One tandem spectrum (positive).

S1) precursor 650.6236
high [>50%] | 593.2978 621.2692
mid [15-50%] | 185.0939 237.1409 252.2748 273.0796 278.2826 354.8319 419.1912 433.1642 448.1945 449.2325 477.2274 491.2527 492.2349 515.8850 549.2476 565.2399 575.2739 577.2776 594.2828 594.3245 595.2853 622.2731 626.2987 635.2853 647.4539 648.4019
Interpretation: Best ion formula, uncertain: C38H84NO6+. This ion alone may not settle the call. Much of the strong signal is not assigned to this ion. tR 510 s.

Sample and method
Species: Cyanobacteria
Acquired on: maXis
Preparation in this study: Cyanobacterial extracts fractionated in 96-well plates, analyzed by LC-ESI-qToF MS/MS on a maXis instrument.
Method: LC-ESI-qToF MS/MS, maXis
Dataset: Cyanobacteria
